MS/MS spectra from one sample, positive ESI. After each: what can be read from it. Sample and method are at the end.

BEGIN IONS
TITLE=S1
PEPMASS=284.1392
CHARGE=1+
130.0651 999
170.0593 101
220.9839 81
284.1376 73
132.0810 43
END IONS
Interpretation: Formula candidates: C16H18N3O2+ 0.48. Small ions: 130.0651 C9H8N+. Retention 2.5 min.

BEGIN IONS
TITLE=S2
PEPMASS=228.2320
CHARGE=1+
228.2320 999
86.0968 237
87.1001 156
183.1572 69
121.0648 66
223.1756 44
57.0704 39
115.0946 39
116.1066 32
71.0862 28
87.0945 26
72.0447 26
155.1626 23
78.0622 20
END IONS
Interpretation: Tentative composition C14H30NO+. The call may need more than this one scan. Retention 2.5 min.

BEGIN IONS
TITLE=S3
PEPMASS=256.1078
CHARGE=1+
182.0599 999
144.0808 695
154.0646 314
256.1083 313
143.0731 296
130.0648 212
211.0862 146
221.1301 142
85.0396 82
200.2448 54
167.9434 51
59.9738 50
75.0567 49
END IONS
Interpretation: C14H14N3O2+; most likely C14H13N3O2 as [M+H]+. No structure assigned. Confidence 0.86. Retention 2.6 min.
Possible structures for C14H13N3O2 [M+H]+ (probability): O=C1NCC(=O)N2Cc3[nH]c4ccccc4c3CC12, p=44%; not listed, p=56%
Peaks: m/z 85.0396 C3H5N2O+ (C11H9NO lost); m/z 130.0648 C9H8N+ (C5H6N2O2 lost); m/z 143.0731 C10H9N+•; m/z 144.0808 C10H10N+ (C4H4N2O2 lost); m/z 154.0646 C11H8N+ (C3H6N2O2 lost); m/z 182.0599 C12H8NO+ (C2H6N2O lost); m/z 211.0862 C13H11N2O+ (CH3NO lost); m/z 256.1083 precursor

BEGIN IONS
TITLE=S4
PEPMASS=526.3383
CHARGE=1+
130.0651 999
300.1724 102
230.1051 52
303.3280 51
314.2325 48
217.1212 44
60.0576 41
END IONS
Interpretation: Small ions: 130.0651 C9H8N+. Retention 2.8 min.

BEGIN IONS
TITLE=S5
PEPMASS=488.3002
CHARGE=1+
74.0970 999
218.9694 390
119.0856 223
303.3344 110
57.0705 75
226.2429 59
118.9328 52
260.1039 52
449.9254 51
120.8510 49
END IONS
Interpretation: Small ions: 119.0856 C9H11+, 74.0970 C4H12N+. Retention 2.9 min.

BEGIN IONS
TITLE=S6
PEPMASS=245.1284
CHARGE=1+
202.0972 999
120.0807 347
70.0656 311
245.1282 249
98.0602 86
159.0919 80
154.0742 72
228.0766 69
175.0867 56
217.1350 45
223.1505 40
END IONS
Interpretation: C14H17N2O2+; most likely C14H16N2O2 as [M+H]+. No structure assigned. Retention 3.3 min.

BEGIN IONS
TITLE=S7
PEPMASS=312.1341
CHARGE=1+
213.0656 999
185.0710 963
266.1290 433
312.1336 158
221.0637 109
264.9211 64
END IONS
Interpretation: Likely CC(C)C(NC(=O)c1cc2c(cn1)[nH]c1ccccc12)C(=O)O (C17H17N3O3, [M+H]+). Confidence 0.76. Retention 3.7 min.
Possible structures for C17H17N3O3 [M+H]+ (probability): CC(C)C(NC(=O)c1cc2c(cn1)[nH]c1ccccc12)C(=O)O, p=76%; not listed, p=24%
Peaks: m/z 185.0710 C11H9N2O+ (C6H9NO2 lost); m/z 213.0656 C12H9N2O2+ (C5H9NO lost); m/z 266.1290 C16H16N3O+ (CH2O2 lost); m/z 312.1336 precursor

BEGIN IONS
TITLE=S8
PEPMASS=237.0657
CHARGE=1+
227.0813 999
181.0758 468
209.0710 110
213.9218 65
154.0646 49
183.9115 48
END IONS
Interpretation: Tentative composition C14H9N2O2+. Another ion of the same compound would help confirm this. Some main peaks are unassigned, so the spectrum may be mixed. Retention 3.7 min.

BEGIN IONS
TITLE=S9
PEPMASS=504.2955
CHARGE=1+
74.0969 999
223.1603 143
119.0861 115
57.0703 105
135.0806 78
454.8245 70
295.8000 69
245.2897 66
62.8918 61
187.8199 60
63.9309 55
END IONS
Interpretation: Formula candidates: C28H42NO7+ 0.30. Small ions: 135.0806 C9H11O+, 119.0861 C9H11+, 74.0969 C4H12N+, 57.0703 C4H9+. Retention 3.7 min.

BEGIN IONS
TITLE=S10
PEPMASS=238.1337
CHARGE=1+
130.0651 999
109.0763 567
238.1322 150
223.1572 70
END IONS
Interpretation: C15H16N3+; most likely C15H15N3 as [M+H]+. No structure assigned. Likely class: Indoles and derivatives. Confidence 0.90. Retention 3.8 min.
Possible structures for C15H15N3 [M+H]+ (probability): 6-[2-(1H-indol-6-yl)ethyl]pyridin-2-amine, Nc1cccc(CCc2ccc3cc[nH]c3c2)n1, p=39%; N-(pyridin-4-ylmethyl)-3,4-dihydroisoquinolin-1-amine, c1ccc2c(c1)CCN=C2NCc1ccncc1, p=3%; not listed, p=58%
Peaks: m/z 109.0763 C6H9N2+ (C9H7N lost); m/z 130.0651 C9H8N+ (C6H8N2 lost); m/z 238.1322 precursor

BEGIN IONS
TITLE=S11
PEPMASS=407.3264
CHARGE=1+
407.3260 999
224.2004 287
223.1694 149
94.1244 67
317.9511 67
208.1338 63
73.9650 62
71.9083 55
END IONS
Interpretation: Tentative composition C24H43N2O3+. Confidence 0.51. Retention 3.9 min.
Peaks: m/z 208.1338 C12H18NO2+ (C12H25NO lost); m/z 223.1694 C14H23O2+ (C10H20N2O lost); m/z 224.2004 C14H26NO+ (C10H17NO2 lost); m/z 407.3260 precursor

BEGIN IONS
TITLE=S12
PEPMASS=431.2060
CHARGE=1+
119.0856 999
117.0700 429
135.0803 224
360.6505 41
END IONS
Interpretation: Tentative composition C24H31O7+. Confidence 0.63. Retention 3.9 min.
Peaks: m/z 117.0700 C9H9+; m/z 119.0856 C9H11+; m/z 135.0803 C9H11O+

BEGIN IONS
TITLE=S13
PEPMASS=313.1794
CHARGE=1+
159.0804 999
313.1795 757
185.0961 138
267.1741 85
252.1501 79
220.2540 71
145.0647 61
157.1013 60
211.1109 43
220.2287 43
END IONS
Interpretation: C20H25O3+; most likely C20H24O3 as [M+H]+. No structure assigned. Likely class: Prenol lipids. Confidence 0.79. Retention 4.0 min.
Possible structures (probability): C=C(C)c1ccc2c(c1)C(=O)CC1C(C)(C(=O)O)CCCC21C as [M+H]+ (in silico), p=9%; 15-Hydroxy-7-oxodehydroabietic acid, CC(C)(O)c1ccc2c(c1)C(=O)CC1C(C)(C(=O)O)CCCC21C as [M+H-H2O]+, p=8%; not listed, p=83%
Peaks: m/z 145.0647 C10H9O+ (C10H16O2 lost); m/z 157.1013 C12H13+ (C8H12O3 lost); m/z 159.0804 C11H11O+ (C9H14O2 lost); m/z 185.0961 C13H13O+ (C7H12O2 lost); m/z 211.1109 C15H15O+ (C5H10O2 lost); m/z 267.1741 C19H23O+ (CH2O2 lost); m/z 313.1795 precursor

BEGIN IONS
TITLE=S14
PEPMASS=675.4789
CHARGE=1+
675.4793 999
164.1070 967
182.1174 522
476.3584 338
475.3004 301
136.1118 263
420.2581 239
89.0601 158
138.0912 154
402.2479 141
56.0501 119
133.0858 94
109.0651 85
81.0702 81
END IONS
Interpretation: Small ions: 164.1070 C10H14NO+, 138.0912 C8H12NO+, 136.1118 C9H14N+, 133.0858 C6H13O3+, 109.0651 C7H9O+, 89.0601 C4H9O2+, 81.0702 C6H9+. Retention 4.1 min.

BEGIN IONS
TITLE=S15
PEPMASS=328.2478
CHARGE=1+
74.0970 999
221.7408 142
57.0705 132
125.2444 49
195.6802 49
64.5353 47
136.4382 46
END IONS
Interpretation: Composition C18H34NO4+; not identified further. Confidence 0.93. Retention 4.1 min.
Peaks: m/z 57.0705 C4H9+; m/z 74.0970 C4H12N+

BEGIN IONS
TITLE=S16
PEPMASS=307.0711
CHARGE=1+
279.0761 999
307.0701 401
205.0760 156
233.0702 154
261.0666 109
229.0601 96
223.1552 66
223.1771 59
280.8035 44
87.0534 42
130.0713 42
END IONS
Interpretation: C17H11N2O4+; most likely C17H10N2O4 as [M+H]+. No structure assigned. Confidence 0.84. Retention 4.3 min.
Possible structures for C17H10N2O4 [M+H]+ (probability): O=C(O)c1cc2c([nH]c3ccccc32)c(C(=O)c2ccco2)n1 (in silico), p=11%; 1-cyano-4-hydroxy-7-phenoxyisoquinoline-3-carboxylic acid, N#Cc1nc(C(=O)O)c(O)c2ccc(Oc3ccccc3)cc12, p=6%; O=C(O)c1cc(=O)c2ccc3c(ccc4c(=O)cc[nH]c43)c2[nH]1, p=5%; not listed, p=78%
Peaks: m/z 205.0760 C14H9N2+ (C3H2O4 lost); m/z 233.0702 C15H9N2O+ (C2H2O3 lost); m/z 261.0666 C16H9N2O2+ (CH2O2 lost); m/z 279.0761 C16H11N2O3+ (CO lost); m/z 307.0701 precursor

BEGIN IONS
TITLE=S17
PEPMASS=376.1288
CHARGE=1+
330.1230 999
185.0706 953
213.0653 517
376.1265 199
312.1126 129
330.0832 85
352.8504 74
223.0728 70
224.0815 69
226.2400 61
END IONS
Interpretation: C21H18N3O4+; most likely C21H17N3O4 as [M+H]+. No structure assigned. Confidence 0.99. Retention 4.3 min.
Possible structures for C21H17N3O4 [M+H]+ (probability): O=C(NC(Cc1ccc(O)cc1)C(=O)O)c1nccc2c1[nH]c1ccccc12 (in silico), p=16%; O=C(NC(Cc1ccc(O)cc1)C(=O)O)c1cc2c(cn1)[nH]c1ccccc12, p=11%; not listed, p=73%
Peaks: m/z 185.0706 C11H9N2O+ (C10H9NO3 lost); m/z 213.0653 C12H9N2O2+ (C9H9NO2 lost); m/z 224.0815 C13H10N3O+ (C8H8O3 lost); m/z 312.1126 C20H14N3O+ (CH2O2 + H2O lost); m/z 376.1265 precursor

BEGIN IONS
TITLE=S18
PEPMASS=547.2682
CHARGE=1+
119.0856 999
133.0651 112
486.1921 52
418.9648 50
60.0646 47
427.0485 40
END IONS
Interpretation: Formula candidates: C33H39O7+ 0.37. Small ions: 119.0856 C9H11+. Retention 4.6 min.

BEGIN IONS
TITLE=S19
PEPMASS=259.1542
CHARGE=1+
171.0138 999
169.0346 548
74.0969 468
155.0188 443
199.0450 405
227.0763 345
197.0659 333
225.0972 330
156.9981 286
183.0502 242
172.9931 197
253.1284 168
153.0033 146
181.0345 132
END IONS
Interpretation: Small ions: 74.0969 C4H12N+. Retention 4.6 min.

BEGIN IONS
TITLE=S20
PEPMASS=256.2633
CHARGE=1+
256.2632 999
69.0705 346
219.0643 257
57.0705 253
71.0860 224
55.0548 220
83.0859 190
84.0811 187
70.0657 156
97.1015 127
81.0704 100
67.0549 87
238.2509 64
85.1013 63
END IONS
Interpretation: C16H34NO+; most likely C16H33NO as [M+H]+. No structure assigned. Confidence 0.83. Retention 4.7 min.
Peaks: m/z 55.0548 C4H7+; m/z 57.0705 C4H9+ (C12H25NO lost); m/z 67.0549 C5H7+ (C11H27NO lost); m/z 69.0705 C5H9+ (C11H25NO lost); m/z 70.0657 C4H8N+ (C12H26O lost); m/z 71.0860 C5H11+ (C11H23NO lost); m/z 81.0704 C6H9+ (C10H25NO lost); m/z 83.0859 C6H11+ (C10H23NO lost); m/z 84.0811 C5H10N+ (C11H24O lost); m/z 85.1013 C6H13+ (C10H21NO lost); m/z 97.1015 C7H13+ (C9H21NO lost); m/z 256.2632 precursor

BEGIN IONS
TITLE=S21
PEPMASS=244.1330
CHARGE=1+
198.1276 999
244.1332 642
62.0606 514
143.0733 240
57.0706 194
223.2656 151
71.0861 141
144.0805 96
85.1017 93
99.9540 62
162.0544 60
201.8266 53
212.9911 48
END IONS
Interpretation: C15H18NO2+; most likely C15H17NO2 as [M+H]+. No structure assigned. Confidence 0.76. Retention 4.9 min.
Possible structures for C15H17NO2 [M+H]+ (probability): 3-methyl-2-(naphthalen-2-ylamino)butanoic acid, CC(C)C(Nc1ccc2ccccc2c1)C(=O)O, p=47%; not listed, p=53%
Peaks: m/z 57.0706 C4H9+ (C11H9NO2 lost); m/z 62.0606 C2H8NO+ (C13H10O lost); m/z 71.0861 C5H11+ (C10H7NO2 lost); m/z 85.1017 C6H13+ (C9H5NO2 lost); m/z 143.0733 C10H9N+•; m/z 144.0805 C10H10N+ (C5H8O2 lost); m/z 162.0544 C9H8NO2+ (C6H10 lost); m/z 198.1276 C14H16N+ (CH2O2 lost); m/z 244.1332 precursor

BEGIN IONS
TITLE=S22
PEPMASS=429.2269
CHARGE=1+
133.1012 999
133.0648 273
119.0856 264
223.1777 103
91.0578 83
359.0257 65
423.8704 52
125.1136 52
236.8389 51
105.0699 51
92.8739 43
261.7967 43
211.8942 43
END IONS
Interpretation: Tentative composition C25H33O6+. Confidence 0.78. Retention 5.2 min.
Peaks: m/z 105.0699 C8H9+; m/z 119.0856 C9H11+; m/z 133.0648 C9H9O+; m/z 133.1012 C10H13+

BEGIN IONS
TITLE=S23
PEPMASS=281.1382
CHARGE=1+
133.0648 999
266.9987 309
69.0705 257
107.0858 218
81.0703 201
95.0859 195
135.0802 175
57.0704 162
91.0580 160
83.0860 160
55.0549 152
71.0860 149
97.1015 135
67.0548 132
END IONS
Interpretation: C15H21O5+; most likely C15H20O5 as [M+H]+. No structure assigned. Confidence 0.84. Retention 5.2 min.
Peaks: m/z 55.0549 C4H7+; m/z 57.0704 C4H9+; m/z 67.0548 C5H7+; m/z 69.0705 C5H9+; m/z 71.0860 C5H11+; m/z 81.0703 C6H9+; m/z 83.0860 C6H11+ (C9H10O5 lost); m/z 95.0859 C7H11+ (C8H10O5 lost); m/z 97.1015 C7H13+ (C8H8O5 lost); m/z 107.0858 C8H11+ (C7H10O5 lost); m/z 133.0648 C9H9O+ (C6H12O4 lost); m/z 135.0802 C9H11O+ (C6H10O4 lost)

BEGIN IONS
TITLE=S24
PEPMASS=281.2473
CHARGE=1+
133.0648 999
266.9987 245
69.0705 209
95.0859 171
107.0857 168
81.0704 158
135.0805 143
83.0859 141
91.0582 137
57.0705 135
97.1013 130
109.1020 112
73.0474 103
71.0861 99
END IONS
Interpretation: Composition C18H33O2+; not identified further. Retention 5.2 min.

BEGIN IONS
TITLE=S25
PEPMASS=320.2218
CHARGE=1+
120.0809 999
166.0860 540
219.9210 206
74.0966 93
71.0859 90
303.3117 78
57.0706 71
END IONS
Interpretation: C19H30NO3+; most likely C19H29NO3 as [M+H]+. No structure assigned. Confidence 0.88. Retention 5.4 min.
Possible structures for C19H29NO3 [M+H]+ (probability): Phe-C10:0, CCCCCCCCCC(=O)NC(Cc1ccccc1)C(=O)O, p=20%; 2-(3,7-dimethyloctanoylamino)-3-phenylpropanoic acid, CC(C)CCCC(C)CC(=O)NC(Cc1ccccc1)C(=O)O, p=6%; not listed, p=74%
Peaks: m/z 57.0706 C4H9+; m/z 71.0859 C5H11+; m/z 74.0966 C4H12N+; m/z 120.0809 C8H10N+; m/z 166.0860 C9H12NO2+ (C10H18O lost)

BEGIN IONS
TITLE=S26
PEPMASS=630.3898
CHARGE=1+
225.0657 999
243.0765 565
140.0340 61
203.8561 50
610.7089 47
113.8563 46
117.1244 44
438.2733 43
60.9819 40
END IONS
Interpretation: Formula candidates: C38H52N3O5+ 0.13. Small ions: 140.0340 C6H6NO3+. Retention 5.6 min.

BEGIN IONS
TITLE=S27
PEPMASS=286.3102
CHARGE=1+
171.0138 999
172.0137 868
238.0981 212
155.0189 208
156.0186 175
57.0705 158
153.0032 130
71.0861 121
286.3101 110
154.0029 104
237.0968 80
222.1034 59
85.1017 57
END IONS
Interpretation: Tentative composition C18H40NO+. The call may need more than this one scan. Some main peaks are unassigned, so the spectrum may be mixed. Retention 5.6 min.

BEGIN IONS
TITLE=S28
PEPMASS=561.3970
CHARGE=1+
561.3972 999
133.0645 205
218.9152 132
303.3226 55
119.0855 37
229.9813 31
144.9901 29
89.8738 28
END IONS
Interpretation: Small ions: 133.0645 C9H9O+, 119.0855 C9H11+. Retention 5.7 min.

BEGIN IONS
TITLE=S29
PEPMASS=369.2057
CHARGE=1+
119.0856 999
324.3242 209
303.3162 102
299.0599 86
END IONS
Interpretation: Tentative composition C23H29O4+. Confidence 0.87. Retention 5.7 min.
Peaks: m/z 119.0856 C9H11+

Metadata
Instrument: Q Exactive HF
This injection: run type: medium control
Project: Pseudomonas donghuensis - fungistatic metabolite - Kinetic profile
